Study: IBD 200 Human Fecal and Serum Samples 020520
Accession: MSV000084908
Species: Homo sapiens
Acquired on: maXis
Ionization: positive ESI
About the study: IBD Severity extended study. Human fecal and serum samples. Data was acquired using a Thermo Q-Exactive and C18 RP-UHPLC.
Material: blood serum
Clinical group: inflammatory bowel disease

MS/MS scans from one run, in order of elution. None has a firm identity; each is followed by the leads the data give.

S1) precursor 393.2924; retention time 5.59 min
131.0016 (7)
180.0067 (6)
208.1455 (6) (C11H18N3O+ (C10H19NO2 lost))
209.1333 (7) (C16H17+ (C5H20N4O3 lost))
270.9789 (5)
291.8483 (6)
292.2019 (16) (C16H26N3O2+ (C5H11NO lost))
293.1916 (8)
302.1847 (19)
303.1966 (7) (C19H27O3+ (C2H10N4 lost))
325.9867 (6)
376.2596 (100) (C21H34N3O3+ (NH3 lost))
377.2632 (22)
Result: Tentatively CC(C)(C)C(=O)Nc1cc(NC(=O)C(C)(C)C)cc(NC(=O)C(C)(C)C)c1 (C21H33N3O3, [M+NH4]+). Class: Benzene and substituted derivatives.
Structure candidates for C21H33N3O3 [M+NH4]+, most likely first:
CC(C)(C)C(=O)Nc1cc(NC(=O)C(C)(C)C)cc(NC(=O)C(C)(C)C)c1 64%
N-[3,5-bis(2-methylbutanoylamino)phenyl]-2-methylbutanamide, CCC(C)C(=O)Nc1cc(NC(=O)C(C)CC)cc(NC(=O)C(C)CC)c1 5%
other 31%

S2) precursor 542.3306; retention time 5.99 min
86.0982 (10) (C5H12N+)
104.1092 (38)
125.0000 (4) (C2H6O4P+)
184.0751 (100)
185.0781 (11)
258.1126 (4)
481.2432 (5)
524.3194 (4)
Result: Probably LPC 20:5, C28H48NO7P, as [M+H]+.

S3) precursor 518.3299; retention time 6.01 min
86.0996 (11)
91.0572 (5)
104.1092 (27)
125.0002 (4) (C2H6O4P+)
184.0752 (100)
185.0787 (7)
342.8945 (5)
430.9403 (5)
501.3136 (6)
518.3289 (14) (precursor)
Result: Likely formula C26H48NO7P ([M+H]+, ion C26H49NO7P+).

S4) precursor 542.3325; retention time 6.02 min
60.0827 (4)
86.0978 (26) (C5H12N+)
104.1094 (64)
105.1115 (5)
125.0023 (16)
146.9853 (10) (C4H4O4P+)
184.0747 (100)
185.0815 (5) (C9H13O4+)
258.1081 (5) (C8H21NO6P+)
481.2351 (15)
482.2227 (7)
Result: Probably LPC 20:5, C28H48NO7P, as [M+H]+.

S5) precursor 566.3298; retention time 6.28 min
86.0989 (11)
104.1092 (80)
105.1130 (5)
125.0025 (5)
146.9842 (17) (C4H4O4P+)
184.0758 (87) (C12H10NO+)
185.0786 (6)
343.1943 (3)
361.2761 (4)
463.2213 (4)
507.2488 (100) (C25H41NaO7P+ (C3H9N lost))
508.2534 (26)
509.2555 (4)
550.3315 (5)
566.3229 (10) (precursor)
Result: A weak lead: LPC 20:4, C28H50NO7P, [M+Na]+.

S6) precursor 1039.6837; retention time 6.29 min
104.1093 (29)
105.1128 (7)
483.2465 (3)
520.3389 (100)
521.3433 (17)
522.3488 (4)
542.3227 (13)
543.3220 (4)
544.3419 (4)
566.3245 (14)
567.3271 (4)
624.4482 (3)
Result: Tentative composition C52H101N2O14P2+. This scan alone may not settle the call. Much of the strong signal is not assigned to this ion.

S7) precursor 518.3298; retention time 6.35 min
71.0880 (3)
86.0979 (12) (C5H12N+)
95.0879 (5)
104.1093 (23)
125.0004 (4)
146.9842 (100) (C4H4O4P+)
147.9870 (5)
184.0757 (53) (C12H10NO+)
185.0767 (5)
239.2404 (4)
240.1022 (3)
257.2503 (8) (C16H33O2+)
313.2761 (79)
314.2783 (19)
335.2601 (3)
459.2508 (41) (C21H41NaO7P+ (C3H9N lost))
460.2518 (11)
518.3281 (15)
Result: Probably LPC 16:0, C24H50NO7P, as [M+Na]+.

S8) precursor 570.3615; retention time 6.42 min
86.0999 (7)
104.1089 (36)
125.0031 (7)
146.9846 (5) (C4H4O4P+)
184.0754 (100) (C12H10NO+)
185.0780 (4)
258.1130 (4)
363.2978 (4)
570.3553 (11) (precursor)
Result: Probably LPC 22:5, C30H52NO7P, as [M+H]+.

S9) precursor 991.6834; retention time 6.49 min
104.1098 (29)
105.1131 (6)
184.0770 (5) (C12H10NO+)
478.3315 (6)
496.3419 (100)
497.3474 (23)
498.3414 (4)
518.3217 (11)
599.4460 (5)
Result: Tentative composition C48H101N2O14P2+.

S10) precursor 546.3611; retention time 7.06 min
86.0985 (7)
104.1093 (56)
105.1101 (5)
146.9836 (18) (C4H4O4P+)
341.3076 (17)
342.3122 (5)
487.2798 (100) (C25H44O7P+ (C3H9N lost))
488.2825 (30)
489.2895 (6)
546.3550 (15) (precursor)
Result: Tentative composition C28H53NO7P+. This scan alone may not settle the call.

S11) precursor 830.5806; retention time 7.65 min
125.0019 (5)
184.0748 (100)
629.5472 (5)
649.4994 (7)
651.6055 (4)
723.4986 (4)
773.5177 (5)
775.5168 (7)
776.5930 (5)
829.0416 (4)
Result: Tentative composition C45H85NO10P+.

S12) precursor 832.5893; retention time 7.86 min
145.0902 (4)
146.9860 (11)
184.0748 (100)
185.0788 (7)
650.5854 (4)
651.5242 (8)
652.6003 (14)
769.2749 (5)
773.5062 (4) (C45H74O8P+ (C3H9N lost))
774.5711 (8) (C46H81NO6P+ (C2H2O2 lost))
775.5179 (8)
776.5931 (18) (C46H83NO6P+ (C2O2 lost))
777.5926 (5)
778.6089 (8)
830.5676 (9)
830.6176 (5)
832.5771 (6) (precursor)
Result: Tentative composition C48H83NO8P+. This scan alone may not settle the call.

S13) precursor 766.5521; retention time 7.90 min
125.0024 (7)
146.9812 (3)
184.0757 (100) (C12H10NO+)
185.0779 (23)
186.0800 (13)
265.2600 (4)
339.2895 (4)
340.2962 (3)
622.4827 (4)
623.4973 (5) (C34H72O7P+ (C6H9NO3 lost))
625.5137 (19) (C34H74O7P+ (C6H7NO3 lost))
626.5131 (6) (C33H73NO7P+ (C7H8O3 lost))
762.5893 (8)
763.6003 (7)
Result: Likely formula C40H80NO10P ([M+H]+, ion C40H81NO10P+). Class: Glycerophospholipids.

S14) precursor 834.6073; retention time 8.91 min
184.0751 (100)
185.0796 (5)
236.2376 (4)
264.2687 (5) (C18H34N+)
492.4771 (13) (C32H62NO2+)
493.4776 (5)
650.5912 (4)
651.5343 (3)
652.5955 (4)
774.5781 (7) (C46H81NO6P+ (C2H4O2 lost))
775.5300 (4) (C45H76O8P+ (C3H9N lost))
776.5867 (12) (C46H83NO6P+ (C2H2O2 lost))
777.5917 (4)
778.6122 (3)
816.5746 (4)
832.5863 (5)
834.6081 (5) (precursor)
Result: Likely formula C48H84NO8P ([M+H]+, ion C48H85NO8P+). Class: Glycerophospholipids.

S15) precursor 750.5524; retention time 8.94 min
85.1032 (4)
86.0993 (5)
89.0625 (6)
95.0878 (4)
129.0552 (4) (C6H9O3+)
133.1006 (4)
184.0750 (100)
185.0782 (16)
361.2776 (31)
362.2816 (7)
385.2668 (5)
387.2850 (5)
390.2754 (10)
568.5080 (5)
609.5162 (16)
610.5189 (7)
692.5004 (9) (C37H75NO6PS+ (C3H6O lost))
747.5131 (12)
Result: Tentatively palmitoyl monothiophosphatidylcholine, CCCCCCCCCCCCCCCC(=O)OCC(COP(=O)(O)OCC[N+](C)(C)C)SC(=O)CCCCCCCCCCCCCCC or a related isomer (C40H81NO7PS, [M]+).
Structure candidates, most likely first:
palmitoyl monothiophosphatidylcholine, CCCCCCCCCCCCCCCC(=O)OCC(COP(=O)([O-])OCC[N+](C)(C)C)SC(=O)CCCCCCCCCCCCCCC as [M+H]+ 30%
palmitoyl monothiophosphatidylcholine, CCCCCCCCCCCCCCCC(=O)OCC(COP(=O)(O)OCC[N+](C)(C)C)SC(=O)CCCCCCCCCCCCCCC as [M]+ 13%
other 57%

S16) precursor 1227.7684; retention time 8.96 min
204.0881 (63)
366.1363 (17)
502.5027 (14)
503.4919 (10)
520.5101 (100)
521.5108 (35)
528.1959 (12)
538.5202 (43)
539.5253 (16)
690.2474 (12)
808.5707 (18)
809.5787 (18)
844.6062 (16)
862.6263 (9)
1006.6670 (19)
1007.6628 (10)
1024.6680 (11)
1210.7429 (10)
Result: The ion is C60H111N2O23+. Much of the strong signal is not assigned to this ion.

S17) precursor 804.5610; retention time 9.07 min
86.0979 (11) (C5H12N+)
146.9837 (38) (C4H4O4P+)
184.0751 (100)
185.0774 (8)
599.5042 (9) (C39H67O4+)
603.5358 (7) (C39H71O4+)
604.5344 (5)
621.4806 (23)
622.4871 (10)
623.4877 (4)
625.5102 (26)
626.5212 (9)
745.4755 (19) (C43H70O8P+ (C3H9N lost))
746.4784 (11) (C42H69NO8P+ (C4H10 lost))
747.4790 (4)
749.5072 (34) (C43H74O8P+ (C3H5N lost))
750.5098 (13)
804.5490 (35) (precursor)
Result: Probably PC 38:7, C46H78NO8P, as [M+H]+. This scan alone may not settle the call.

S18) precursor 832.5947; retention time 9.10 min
146.9853 (4) (C4H4O4P+)
184.0752 (100)
650.5831 (5)
652.5972 (5)
774.5816 (5)
776.5889 (11) (C46H83NO6P+ (C2O2 lost))
777.5888 (3)
778.6055 (3)
Result: Tentative composition C48H83NO8P+. This scan alone may not settle the call.

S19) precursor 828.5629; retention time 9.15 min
86.0978 (5) (C5H12N+)
89.0612 (4)
133.0871 (6)
146.9818 (4)
184.0748 (100)
185.0788 (9)
305.9868 (3)
623.4985 (5)
645.4925 (8)
646.4890 (6)
649.5087 (4)
650.5739 (4)
697.5366 (3)
769.4774 (10) (C45H70O8P+ (C3H9N lost))
770.4764 (5) (C44H69NO8P+ (C4H10 lost))
828.5510 (13) (precursor)
Result: Tentative composition C48H79NO8P+.

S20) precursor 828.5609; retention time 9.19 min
86.0981 (5) (C5H12N+)
146.9842 (15) (C4H4O4P+)
184.0753 (100)
185.0789 (7)
478.3298 (3)
623.4969 (11)
645.4878 (46)
646.4957 (12)
647.4939 (6)
769.4755 (52) (C43H71NaO8P+ (C3H9N lost))
770.4793 (17)
771.4939 (4)
774.5712 (4)
825.6716 (4)
Result: Tentative composition C46H80NNaO8P+. This scan alone may not settle the call.

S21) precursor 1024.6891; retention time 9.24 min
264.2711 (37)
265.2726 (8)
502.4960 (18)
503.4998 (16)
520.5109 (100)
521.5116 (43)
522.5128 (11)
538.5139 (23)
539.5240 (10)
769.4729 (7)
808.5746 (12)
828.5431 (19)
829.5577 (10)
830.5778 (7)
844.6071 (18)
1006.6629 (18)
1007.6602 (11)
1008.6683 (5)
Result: The ion is C52H98NO18+. This scan alone may not settle the call. Much of the strong signal is not assigned to this ion.

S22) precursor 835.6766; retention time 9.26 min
86.0980 (4)
184.0754 (100) (C12H10NO+)
185.0796 (4)
495.2983 (4)
652.5984 (6)
774.5716 (3)
776.5869 (14) (C44H84NNaO6P+ (C3H9N lost))
777.5984 (5)
778.5978 (4)
832.5707 (6)
833.5858 (3)
833.6526 (6)
Result: The ion is C47H93N2NaO6P+. This scan alone may not settle the call.

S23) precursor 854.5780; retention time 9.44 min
85.0652 (5) (C5H9O+)
146.9825 (14) (C4H4O4P+)
184.0744 (100)
185.0802 (11)
186.0817 (5)
664.4659 (6) (C38H67NO6P+ (C12H14O2 lost))
671.5059 (31)
672.5072 (9)
691.1014 (5)
723.5403 (12)
795.4971 (19) (C47H72O8P+ (C3H9N lost))
796.5012 (7)
850.6543 (8)
851.6074 (6)
851.6630 (6)
852.5967 (8)
852.6882 (12)
854.5660 (33) (precursor)
Result: Tentative composition C50H81NO8P+. This scan alone may not settle the call.

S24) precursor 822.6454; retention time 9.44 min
86.0984 (5)
133.0881 (4)
146.9849 (5) (C4H4O4P+)
184.0748 (100)
185.0786 (11)
305.9847 (13)
638.5917 (4)
645.4880 (13) (C36H70O7P+ (C12H19N lost))
762.5671 (3)
769.4735 (10)
820.6503 (3)
Result: Probably PC O-40:5, C48H88NO7P, as [M+H]+.

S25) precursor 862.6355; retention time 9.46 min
184.0745 (4) (C12H10NO+)
252.2723 (5)
264.2703 (66) (C18H34N+)
265.2737 (15)
282.2815 (10) (C18H36NO+)
490.4982 (4) (C33H64NO+)
502.5009 (16) (C34H64NO+)
503.5042 (6)
504.5064 (4)
520.5079 (100) (C34H66NO2+)
521.5101 (44)
522.5103 (9)
808.5807 (4)
844.6101 (22) (C46H86NO12+ (H2O lost))
845.6123 (8)
846.6202 (4)
Result: A weak lead: Hex2Cer 34:1;O2, C46H87NO13, [M+H]+. This scan alone may not settle the call.
